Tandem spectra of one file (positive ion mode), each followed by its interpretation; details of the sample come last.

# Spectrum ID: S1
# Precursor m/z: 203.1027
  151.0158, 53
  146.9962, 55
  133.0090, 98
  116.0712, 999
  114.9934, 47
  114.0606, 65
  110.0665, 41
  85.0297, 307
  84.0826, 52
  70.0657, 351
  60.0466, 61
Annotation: Tentative composition C8H15N2O4+. Another ion of the same compound would help confirm this. Confidence 0.53. It comes off at 0.3 min.
Peak formulas, by exact mass: 70.0657 C4H8N+ | 116.0712 C5H10NO2+

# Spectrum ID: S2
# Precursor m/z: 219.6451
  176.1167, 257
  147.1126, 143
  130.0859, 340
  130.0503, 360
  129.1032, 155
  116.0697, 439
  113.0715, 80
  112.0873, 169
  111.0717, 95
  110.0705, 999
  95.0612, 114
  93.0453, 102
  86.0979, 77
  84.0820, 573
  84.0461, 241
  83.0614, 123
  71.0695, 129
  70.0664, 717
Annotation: Not annotated. It comes off at 0.3 min.

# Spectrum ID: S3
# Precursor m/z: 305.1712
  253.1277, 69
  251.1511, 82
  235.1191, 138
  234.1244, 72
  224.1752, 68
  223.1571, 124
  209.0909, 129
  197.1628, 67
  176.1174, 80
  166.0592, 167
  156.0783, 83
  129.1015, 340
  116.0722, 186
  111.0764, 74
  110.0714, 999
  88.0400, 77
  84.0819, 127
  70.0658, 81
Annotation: Small ions: 88.0400 C3H6NO2+, 70.0658 C4H8N+. It comes off at 0.4 min.

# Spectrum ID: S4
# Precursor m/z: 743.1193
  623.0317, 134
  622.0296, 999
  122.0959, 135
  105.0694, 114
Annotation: Small ions: 122.0959 C8H12N+, 105.0694 C8H9+. It comes off at 0.7 min.

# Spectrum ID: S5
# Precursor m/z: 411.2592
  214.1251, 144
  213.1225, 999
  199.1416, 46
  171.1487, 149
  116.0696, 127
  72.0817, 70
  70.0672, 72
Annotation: Tentatively CC(C)C(N)C(=O)NC(C(=O)N1CCCC1C(=O)N1CCCC1C(=O)O)C(C)C or a related isomer (C20H34N4O5, [M+H]+). Confidence 0.51. It comes off at 1.9 min.
Possible structures for C20H34N4O5 [M+H]+ (probability): 51% CC(C)C(N)C(=O)NC(C(=O)N1CCCC1C(=O)N1CCCC1C(=O)O)C(C)C | 49% other
Peak formulas, by exact mass: 72.0817 C4H10N+ | 171.1487 C9H19N2O+ | 213.1225 C10H17N2O3+

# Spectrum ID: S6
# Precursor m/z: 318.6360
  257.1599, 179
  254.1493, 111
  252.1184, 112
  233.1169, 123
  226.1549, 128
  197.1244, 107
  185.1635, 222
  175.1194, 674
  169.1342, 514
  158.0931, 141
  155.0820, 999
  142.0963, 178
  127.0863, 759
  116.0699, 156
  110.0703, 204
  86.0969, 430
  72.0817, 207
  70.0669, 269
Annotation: Small ions: 116.0699 C5H10NO2+, 110.0703 C5H8N3+, 86.0969 C5H12N+. It comes off at 3.0 min.

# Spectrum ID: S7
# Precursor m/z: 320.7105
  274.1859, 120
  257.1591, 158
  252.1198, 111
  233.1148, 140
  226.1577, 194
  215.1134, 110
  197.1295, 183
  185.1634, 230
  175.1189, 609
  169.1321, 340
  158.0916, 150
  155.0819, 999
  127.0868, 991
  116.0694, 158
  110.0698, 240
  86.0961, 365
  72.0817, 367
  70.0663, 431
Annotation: Small ions: 86.0961 C5H12N+, 72.0817 C4H10N+. It comes off at 3.0 min.

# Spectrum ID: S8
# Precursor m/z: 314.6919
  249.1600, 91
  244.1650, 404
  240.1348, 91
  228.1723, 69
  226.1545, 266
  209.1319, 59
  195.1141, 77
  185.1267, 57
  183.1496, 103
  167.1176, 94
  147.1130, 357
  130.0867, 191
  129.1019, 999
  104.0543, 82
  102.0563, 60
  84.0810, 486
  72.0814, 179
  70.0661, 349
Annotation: Small ions: 84.0810 C5H10N+, 72.0814 C4H10N+. It comes off at 3.1 min.

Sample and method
Source given for the study: food metagenome
Acquired on: maXis
Sample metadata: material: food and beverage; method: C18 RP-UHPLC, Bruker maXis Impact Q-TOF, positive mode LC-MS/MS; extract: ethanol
Project: Global Foodomics dataset 3500
MassIVE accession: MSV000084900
